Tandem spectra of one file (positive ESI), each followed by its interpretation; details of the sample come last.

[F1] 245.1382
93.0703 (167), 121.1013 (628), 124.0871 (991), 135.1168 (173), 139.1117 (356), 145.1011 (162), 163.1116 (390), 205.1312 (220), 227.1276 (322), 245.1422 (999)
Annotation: Mass differences fit H2O to 227.1276. By mass alone: 93.0703 C7H9+. tR 2.8 min.

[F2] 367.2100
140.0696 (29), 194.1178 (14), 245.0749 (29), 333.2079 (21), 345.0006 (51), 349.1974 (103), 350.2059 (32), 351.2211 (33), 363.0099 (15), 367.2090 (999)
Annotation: Tentative composition C18H32NaO6+. This spectrum alone may not be enough to confirm it. tR 2.8 min.

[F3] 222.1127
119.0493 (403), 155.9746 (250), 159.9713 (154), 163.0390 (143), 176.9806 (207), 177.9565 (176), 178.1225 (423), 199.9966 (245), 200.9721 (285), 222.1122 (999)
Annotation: Ion formula C12H16NO3+; adduct and structure open. tR 2.7 min.

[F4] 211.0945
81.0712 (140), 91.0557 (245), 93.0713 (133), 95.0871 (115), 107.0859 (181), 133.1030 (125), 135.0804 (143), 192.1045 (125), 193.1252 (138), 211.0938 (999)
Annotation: Tentative composition C9H16NaO4+. A better scan would help confirm this. tR 2.7 min.

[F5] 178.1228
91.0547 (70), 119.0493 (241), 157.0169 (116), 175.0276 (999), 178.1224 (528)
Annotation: Tentative composition C11H16NO+. Much of the strong signal is not assigned to this ion. tR 2.7 min.

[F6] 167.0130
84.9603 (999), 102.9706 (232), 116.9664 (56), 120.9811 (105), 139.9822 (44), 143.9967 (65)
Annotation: Likely inorganic or metal-containing ion. (p = 0.80). tR 2.8 min.

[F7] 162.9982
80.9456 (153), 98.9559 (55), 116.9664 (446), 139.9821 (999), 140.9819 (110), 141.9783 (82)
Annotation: Likely inorganic or metal-containing ion. (p = 0.80). tR 2.7 min.

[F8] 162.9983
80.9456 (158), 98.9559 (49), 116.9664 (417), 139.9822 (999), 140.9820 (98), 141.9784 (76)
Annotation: Likely inorganic or metal-containing ion. (p = 0.80). tR 2.9 min.

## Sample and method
Study organism: Homo sapiens
Acquired on: Q Exactive
Preparation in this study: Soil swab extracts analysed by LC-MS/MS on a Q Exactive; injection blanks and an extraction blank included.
Run details: setting: pine forest; health: post rupture; material: soil beneath corpse left hip; time: 14 days since placement; treatment: corpse decomposition
Dataset: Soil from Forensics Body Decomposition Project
